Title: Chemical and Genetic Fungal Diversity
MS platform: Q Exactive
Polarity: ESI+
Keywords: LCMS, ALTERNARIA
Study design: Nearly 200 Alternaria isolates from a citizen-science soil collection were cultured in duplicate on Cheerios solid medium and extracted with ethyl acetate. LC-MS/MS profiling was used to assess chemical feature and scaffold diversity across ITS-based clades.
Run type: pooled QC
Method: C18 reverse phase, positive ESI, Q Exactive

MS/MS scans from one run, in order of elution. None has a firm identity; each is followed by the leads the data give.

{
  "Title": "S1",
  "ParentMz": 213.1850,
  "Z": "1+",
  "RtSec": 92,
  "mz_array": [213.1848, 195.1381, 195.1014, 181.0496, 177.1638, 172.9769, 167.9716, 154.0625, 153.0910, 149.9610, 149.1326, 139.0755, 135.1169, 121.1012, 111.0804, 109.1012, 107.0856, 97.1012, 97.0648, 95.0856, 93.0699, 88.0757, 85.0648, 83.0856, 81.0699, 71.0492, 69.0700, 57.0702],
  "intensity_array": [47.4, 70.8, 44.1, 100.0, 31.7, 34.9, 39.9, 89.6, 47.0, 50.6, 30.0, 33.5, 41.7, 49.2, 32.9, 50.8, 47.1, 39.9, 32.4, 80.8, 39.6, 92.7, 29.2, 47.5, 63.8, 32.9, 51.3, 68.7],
  "label": ["C13H25O2+ (precursor)", "", "", "", "C13H21+ (2 H2O lost)", "", "", "", "", "", "C11H17+ (C2H8O2 lost)", "", "C10H15+ (C3H10O2 lost)", "", "C7H11O+", "C8H13+", "C8H11+", "C7H13+", "C6H9O+", "C7H11+", "C7H9+", "", "C5H9O+", "C6H11+", "C6H9+", "C4H7O+", "C5H9+", "C4H9+"]
}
Likely formula C13H24O2 ([M+H]+, ion C13H25O2+).

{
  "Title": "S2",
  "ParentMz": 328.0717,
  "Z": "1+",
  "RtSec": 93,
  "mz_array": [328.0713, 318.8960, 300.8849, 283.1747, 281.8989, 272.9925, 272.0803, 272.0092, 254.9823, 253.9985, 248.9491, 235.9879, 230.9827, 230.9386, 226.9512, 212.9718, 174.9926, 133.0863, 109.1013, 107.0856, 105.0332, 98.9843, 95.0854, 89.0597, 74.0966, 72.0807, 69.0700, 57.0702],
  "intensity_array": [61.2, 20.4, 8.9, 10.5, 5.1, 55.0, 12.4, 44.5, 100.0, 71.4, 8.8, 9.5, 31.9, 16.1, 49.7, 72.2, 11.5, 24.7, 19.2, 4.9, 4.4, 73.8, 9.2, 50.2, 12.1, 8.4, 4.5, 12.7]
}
Losses from the precursor: C4H8 to 272.0092. Fragments with one fitting formula: 133.0863 C6H13O3+, 109.1013 C8H13+, 95.0854 C7H11+, 89.0597 C4H9O2+, 74.0966 C4H12N+, 72.0807 C4H10N+, 57.0702 C4H9+. Often a marker: 133.0863 (polyethylene glycol unit), 89.0597 (polyethylene glycol unit); isomers are possible.

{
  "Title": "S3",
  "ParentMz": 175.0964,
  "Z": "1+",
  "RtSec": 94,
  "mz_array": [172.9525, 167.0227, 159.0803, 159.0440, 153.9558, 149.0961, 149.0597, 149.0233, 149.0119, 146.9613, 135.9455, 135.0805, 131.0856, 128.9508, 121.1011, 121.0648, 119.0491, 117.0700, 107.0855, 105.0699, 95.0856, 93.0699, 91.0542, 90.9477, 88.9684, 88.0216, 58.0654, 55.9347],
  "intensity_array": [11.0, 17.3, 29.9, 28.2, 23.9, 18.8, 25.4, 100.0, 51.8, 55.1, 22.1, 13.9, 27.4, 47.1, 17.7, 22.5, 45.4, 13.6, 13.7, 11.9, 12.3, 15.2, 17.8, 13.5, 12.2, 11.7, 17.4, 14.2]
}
Likely formula C8H14O4 ([M+H]+, ion C8H15O4+). Much of the strong signal is not assigned to this ion.

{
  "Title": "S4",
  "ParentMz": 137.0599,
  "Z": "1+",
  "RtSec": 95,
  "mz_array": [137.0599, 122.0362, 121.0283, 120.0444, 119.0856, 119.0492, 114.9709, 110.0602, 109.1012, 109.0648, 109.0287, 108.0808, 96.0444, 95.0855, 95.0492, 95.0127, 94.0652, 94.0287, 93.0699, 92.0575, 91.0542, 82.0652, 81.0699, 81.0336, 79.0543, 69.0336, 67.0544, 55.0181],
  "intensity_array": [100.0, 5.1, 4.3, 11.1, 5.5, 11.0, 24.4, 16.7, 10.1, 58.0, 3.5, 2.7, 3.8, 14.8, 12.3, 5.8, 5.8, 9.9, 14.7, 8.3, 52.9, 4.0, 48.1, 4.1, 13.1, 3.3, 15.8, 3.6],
  "label": ["C8H9O2+ (precursor)", "", "C7H5O2+ (CH4 lost)", "", "", "C8H7O+ (H2O lost)", "", "", "", "C7H9O+ (CO lost)", "C6H5O2+ (C2H4 lost)", "", "", "", "C6H7O+ (C2H2O lost)", "C5H3O2+ (C3H6 lost)", "", "", "C7H9+ (CO2 lost)", "", "C7H7+ (CH2O2 lost)", "", "C6H9+ (C2O2 lost)", "C5H5O+ (C3H4O lost)", "C6H7+ (C2H2O2 lost)", "C4H5O+ (C4H4O lost)", "C5H7+ (C3H2O2 lost)", "C3H3O+ (C5H6O lost)"]
}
Likely formula C8H8O2 ([M+H]+, ion C8H9O2+).
Chance of each structure for C8H8O2 [M+H]+: 4-ethylcyclohexa-3,5-diene-1,2-dione, CCC1=CC(=O)C(=O)C=C1 (0.05); 3-ethylcyclohexa-3,5-diene-1,2-dione, CCC1=CC=CC(=O)C1=O (0.05); 2,6-Dimethylbenzoquinone, CC1=CC(=O)C=C(C)C1=O (0.04); not listed (0.86)

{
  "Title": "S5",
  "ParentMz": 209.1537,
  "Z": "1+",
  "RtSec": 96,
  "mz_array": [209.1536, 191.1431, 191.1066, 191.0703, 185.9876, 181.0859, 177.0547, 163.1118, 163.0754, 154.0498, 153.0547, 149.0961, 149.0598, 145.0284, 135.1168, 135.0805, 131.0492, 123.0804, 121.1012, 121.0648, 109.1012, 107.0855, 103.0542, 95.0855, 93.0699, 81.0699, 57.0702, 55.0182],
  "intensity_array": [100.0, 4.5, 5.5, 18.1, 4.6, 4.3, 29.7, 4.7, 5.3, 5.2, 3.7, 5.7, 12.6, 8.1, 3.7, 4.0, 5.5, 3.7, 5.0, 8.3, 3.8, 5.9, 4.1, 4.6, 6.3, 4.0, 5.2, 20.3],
  "label": ["C13H21O2+ (precursor)", "C13H19O+ (H2O lost)", "", "", "", "", "", "C11H15O+ (C2H6O lost)", "", "", "", "C10H13O+ (C3H8O lost)", "", "", "C10H15+ (C3H6O2 lost)", "C9H11O+ (C4H10O lost)", "", "C8H11O+ (C5H10O lost)", "", "C8H9O+ (C5H12O lost)", "C8H13+", "C8H11+", "C8H7+", "C7H11+", "C7H9+", "C6H9+", "C4H9+", "C3H3O+"]
}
Likely formula C13H20O2 ([M+H]+, ion C13H21O2+).
Chance of each structure for C13H20O2 [M+H]+: CC(=O)C=CC12OC1(C)CCCC2(C)C (0.08); hydroxy-beta-ionone, CC(=O)C=CC1=C(C)CC(O)CC1(C)C (0.03); not listed (0.89)

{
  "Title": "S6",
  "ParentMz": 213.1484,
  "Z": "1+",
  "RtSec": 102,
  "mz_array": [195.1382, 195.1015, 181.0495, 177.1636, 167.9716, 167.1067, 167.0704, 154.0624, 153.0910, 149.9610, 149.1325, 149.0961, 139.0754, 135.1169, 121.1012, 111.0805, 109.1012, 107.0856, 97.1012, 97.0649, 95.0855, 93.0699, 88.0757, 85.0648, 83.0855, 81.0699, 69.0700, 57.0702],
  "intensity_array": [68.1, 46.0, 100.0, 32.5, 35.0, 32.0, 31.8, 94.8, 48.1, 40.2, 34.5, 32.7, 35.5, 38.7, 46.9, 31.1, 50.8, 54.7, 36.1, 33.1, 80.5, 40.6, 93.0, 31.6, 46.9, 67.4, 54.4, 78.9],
  "label": ["C12H19O2+ (H2O lost)", "", "", "", "", "C10H15O2+ (C2H6O lost)", "", "", "C9H13O2+ (C3H8O lost)", "", "C11H17+ (CH2O2 + H2O lost)", "C10H13O+ (C2H8O2 lost)", "C8H11O2+ (C4H10O lost)", "C10H15+ (C2H6O3 lost)", "", "C7H11O+", "C8H13+", "C8H11+", "C7H13+", "C6H9O+", "C7H11+", "C7H9+", "", "C5H9O+", "C6H11+", "C6H9+", "C5H9+", "C4H9+"]
}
Likely formula C12H20O3 ([M+H]+, ion C12H21O3+).

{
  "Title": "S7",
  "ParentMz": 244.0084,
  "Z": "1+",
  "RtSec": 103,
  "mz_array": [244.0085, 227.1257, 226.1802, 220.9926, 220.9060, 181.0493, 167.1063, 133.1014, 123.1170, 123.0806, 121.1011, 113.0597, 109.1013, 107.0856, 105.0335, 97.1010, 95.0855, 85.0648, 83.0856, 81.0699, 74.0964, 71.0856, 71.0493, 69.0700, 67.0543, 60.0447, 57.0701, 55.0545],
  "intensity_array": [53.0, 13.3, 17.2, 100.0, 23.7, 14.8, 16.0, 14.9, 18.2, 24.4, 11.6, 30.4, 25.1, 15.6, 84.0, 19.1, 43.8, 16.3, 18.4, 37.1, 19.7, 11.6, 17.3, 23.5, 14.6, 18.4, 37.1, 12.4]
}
Fragments with one fitting formula: 60.0447 C2H6NO+.

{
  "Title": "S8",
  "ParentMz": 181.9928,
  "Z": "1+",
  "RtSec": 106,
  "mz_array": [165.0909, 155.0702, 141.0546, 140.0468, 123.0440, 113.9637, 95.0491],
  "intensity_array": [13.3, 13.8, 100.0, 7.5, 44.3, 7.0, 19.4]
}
Unassigned.

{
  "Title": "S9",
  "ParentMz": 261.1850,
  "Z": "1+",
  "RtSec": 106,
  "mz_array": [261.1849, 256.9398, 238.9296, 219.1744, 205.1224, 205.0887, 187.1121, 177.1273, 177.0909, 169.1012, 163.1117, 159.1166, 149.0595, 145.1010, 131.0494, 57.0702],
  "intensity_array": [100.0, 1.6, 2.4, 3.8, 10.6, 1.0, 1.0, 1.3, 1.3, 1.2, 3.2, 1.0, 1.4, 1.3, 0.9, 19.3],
  "label": ["C17H25O2+ (precursor)", "", "", "C15H23O+ (C2H2O lost)", "C13H17O2+ (C4H8 lost)", "", "C13H15O+ (C4H10O lost)", "C12H17O+ (C5H8O lost)", "C11H13O2+ (C6H12 lost)", "", "C11H15O+ (C6H10O lost)", "C12H15+", "C9H9O2+", "C11H13+", "C9H7O+", "C4H9+"]
}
Likely formula C17H24O2 ([M+H]+, ion C17H25O2+).

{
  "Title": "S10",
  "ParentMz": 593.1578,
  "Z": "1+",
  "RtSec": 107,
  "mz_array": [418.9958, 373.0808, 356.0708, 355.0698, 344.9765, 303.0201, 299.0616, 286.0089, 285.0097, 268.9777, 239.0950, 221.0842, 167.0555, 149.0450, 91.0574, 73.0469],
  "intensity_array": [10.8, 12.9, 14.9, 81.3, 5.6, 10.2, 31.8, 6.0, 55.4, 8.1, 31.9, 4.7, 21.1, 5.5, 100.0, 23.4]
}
Reads as siloxane background ion.

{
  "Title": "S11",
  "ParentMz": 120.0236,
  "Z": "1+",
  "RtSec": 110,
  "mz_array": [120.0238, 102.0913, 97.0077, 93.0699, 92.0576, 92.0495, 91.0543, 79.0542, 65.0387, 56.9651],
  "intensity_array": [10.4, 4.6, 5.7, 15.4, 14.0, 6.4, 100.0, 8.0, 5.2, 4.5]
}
Unassigned.

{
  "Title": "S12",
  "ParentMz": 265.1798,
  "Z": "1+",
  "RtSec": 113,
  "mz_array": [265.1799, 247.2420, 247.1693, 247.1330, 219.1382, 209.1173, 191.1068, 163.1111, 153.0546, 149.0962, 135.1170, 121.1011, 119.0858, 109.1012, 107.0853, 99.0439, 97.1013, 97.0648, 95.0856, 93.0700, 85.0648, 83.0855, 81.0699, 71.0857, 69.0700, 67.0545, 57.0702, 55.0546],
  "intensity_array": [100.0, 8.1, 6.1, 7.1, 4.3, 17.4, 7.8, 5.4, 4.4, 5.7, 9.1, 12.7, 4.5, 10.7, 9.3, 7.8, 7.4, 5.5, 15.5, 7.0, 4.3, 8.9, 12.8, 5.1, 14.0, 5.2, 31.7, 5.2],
  "label": ["C16H25O3+ (precursor)", "", "C16H23O2+ (H2O lost)", "", "C14H19O2+ (C2H6O lost)", "C12H17O3+ (C4H8 lost)", "C12H15O2+ (C4H10O lost)", "C11H15O+", "C8H9O3+", "C10H13O+", "C10H15+", "", "C9H11+", "C8H13+", "C8H11+", "C5H7O2+", "C7H13+", "C6H9O+", "C7H11+", "C7H9+", "C5H9O+", "C6H11+", "C6H9+", "C5H11+", "C5H9+", "C5H7+", "C4H9+", "C4H7+"]
}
Likely formula C16H24O3 ([M+H]+, ion C16H25O3+).

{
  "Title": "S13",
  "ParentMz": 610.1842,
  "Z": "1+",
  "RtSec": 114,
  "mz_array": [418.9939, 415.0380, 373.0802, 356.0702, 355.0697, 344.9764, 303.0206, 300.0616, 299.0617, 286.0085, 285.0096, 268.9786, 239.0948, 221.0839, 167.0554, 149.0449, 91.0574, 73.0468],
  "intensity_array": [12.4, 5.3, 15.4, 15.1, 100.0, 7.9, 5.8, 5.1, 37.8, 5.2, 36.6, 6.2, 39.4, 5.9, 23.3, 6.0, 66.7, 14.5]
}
Reads as siloxane background ion.

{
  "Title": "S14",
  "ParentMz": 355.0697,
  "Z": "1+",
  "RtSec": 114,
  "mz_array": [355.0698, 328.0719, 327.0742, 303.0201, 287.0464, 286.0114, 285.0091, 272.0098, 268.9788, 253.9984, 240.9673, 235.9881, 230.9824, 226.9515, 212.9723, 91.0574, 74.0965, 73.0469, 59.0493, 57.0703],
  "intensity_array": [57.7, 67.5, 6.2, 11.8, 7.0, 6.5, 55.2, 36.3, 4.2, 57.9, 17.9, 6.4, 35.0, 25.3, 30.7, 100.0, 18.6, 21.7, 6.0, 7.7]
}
Fragments with one fitting formula: 74.0965 C4H12N+, 59.0493 C3H7O+, 57.0703 C4H9+.

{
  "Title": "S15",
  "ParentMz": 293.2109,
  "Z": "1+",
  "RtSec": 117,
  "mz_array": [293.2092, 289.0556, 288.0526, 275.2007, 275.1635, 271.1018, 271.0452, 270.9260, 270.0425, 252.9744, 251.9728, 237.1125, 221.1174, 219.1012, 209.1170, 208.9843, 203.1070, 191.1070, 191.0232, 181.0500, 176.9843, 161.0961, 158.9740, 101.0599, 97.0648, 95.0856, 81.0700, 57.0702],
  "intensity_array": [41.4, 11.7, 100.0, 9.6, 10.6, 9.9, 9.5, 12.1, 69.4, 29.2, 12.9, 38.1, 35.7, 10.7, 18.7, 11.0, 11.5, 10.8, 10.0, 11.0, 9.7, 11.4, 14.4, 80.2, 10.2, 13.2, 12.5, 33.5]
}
Best ion formula, uncertain: C18H29O3+.

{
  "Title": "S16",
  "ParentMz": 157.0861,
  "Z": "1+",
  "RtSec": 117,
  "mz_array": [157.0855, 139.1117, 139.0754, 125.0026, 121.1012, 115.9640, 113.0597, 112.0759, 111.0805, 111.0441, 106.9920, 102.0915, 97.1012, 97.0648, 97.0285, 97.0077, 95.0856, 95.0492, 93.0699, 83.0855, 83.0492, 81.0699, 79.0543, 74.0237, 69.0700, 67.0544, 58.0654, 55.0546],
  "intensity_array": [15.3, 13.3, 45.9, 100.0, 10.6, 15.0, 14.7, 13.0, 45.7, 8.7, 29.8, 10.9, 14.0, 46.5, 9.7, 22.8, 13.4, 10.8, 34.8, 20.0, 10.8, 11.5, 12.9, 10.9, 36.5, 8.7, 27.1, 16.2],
  "label": ["C8H13O3+ (precursor)", "", "C8H11O2+ (H2O lost)", "", "", "", "C6H9O2+ (C2H4O lost)", "", "C7H11O+ (CH2O2 lost)", "C6H7O2+ (C2H6O lost)", "", "", "", "C6H9O+ (C2H4O2 lost)", "C5H5O2+ (C3H8O lost)", "", "C7H11+ (CH2O3 lost)", "C6H7O+ (C2H6O2 lost)", "C7H9+ (CH2O2 + H2O lost)", "C6H11+ (C2H2O3 lost)", "C5H7O+ (C3H6O2 lost)", "C6H9+ (C2H4O3 lost)", "C6H7+ (C2H6O3 lost)", "", "C5H9+ (C3H4O3 lost)", "C5H7+ (C3H6O3 lost)", "", "C4H7+"]
}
Likely formula C8H12O3 ([M+H]+, ion C8H13O3+).

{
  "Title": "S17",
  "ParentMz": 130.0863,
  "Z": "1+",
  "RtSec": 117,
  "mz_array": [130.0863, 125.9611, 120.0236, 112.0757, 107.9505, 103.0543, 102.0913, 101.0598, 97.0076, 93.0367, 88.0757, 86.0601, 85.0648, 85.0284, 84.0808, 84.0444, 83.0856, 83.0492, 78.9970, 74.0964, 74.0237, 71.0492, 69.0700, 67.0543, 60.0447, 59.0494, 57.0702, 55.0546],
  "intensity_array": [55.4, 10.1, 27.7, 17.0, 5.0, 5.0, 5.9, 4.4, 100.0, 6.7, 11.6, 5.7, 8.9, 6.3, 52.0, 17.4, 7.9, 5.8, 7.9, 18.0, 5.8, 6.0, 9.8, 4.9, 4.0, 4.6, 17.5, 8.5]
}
The ion is C6H12NO2+.

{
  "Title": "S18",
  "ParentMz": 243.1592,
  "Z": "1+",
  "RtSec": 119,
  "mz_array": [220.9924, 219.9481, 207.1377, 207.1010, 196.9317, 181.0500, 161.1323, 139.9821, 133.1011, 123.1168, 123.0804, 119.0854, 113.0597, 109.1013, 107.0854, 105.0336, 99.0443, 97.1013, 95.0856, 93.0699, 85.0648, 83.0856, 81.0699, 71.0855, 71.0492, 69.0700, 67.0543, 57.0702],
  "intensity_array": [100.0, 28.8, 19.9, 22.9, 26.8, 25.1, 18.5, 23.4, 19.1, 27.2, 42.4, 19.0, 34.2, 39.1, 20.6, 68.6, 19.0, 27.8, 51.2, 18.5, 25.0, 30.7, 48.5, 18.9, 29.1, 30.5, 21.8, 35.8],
  "label": ["", "", "C13H19O2+ (2 H2O lost)", "", "", "", "C12H17+ (CH6O4 lost)", "", "C10H13+", "C9H15+", "C8H11O+", "C9H11+", "C6H9O2+", "C8H13+", "C8H11+", "C7H5O+", "C5H7O2+", "C7H13+", "C7H11+", "C7H9+", "C5H9O+", "C6H11+", "C6H9+", "C5H11+", "C4H7O+", "C5H9+", "C5H7+", "C4H9+"]
}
The ion is C13H23O4+. This ion alone may not settle the call.

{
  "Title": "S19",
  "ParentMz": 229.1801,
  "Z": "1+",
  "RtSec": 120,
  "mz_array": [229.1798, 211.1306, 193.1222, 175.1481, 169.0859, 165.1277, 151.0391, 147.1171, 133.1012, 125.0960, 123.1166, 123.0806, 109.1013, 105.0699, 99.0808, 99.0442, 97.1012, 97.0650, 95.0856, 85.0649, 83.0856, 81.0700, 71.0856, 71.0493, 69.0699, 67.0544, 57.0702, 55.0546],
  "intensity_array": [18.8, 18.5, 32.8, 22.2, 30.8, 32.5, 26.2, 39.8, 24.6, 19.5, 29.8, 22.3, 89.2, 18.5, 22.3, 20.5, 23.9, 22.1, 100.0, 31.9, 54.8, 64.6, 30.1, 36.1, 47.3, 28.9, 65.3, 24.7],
  "label": ["C13H25O3+ (precursor)", "", "", "C13H19+ (3 H2O lost)", "", "C11H17O+ (C2H8O2 lost)", "", "C11H15+ (C2H10O3 lost)", "C10H13+ (C3H12O3 lost)", "C8H13O+", "C9H15+", "C8H11O+", "C8H13+", "C8H9+", "C6H11O+", "C5H7O2+", "C7H13+", "C6H9O+", "C7H11+", "C5H9O+", "C6H11+", "C6H9+", "C5H11+", "C4H7O+", "C5H9+", "C5H7+", "C4H9+", "C4H7+"]
}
Likely formula C13H24O3 ([M+H]+, ion C13H25O3+).
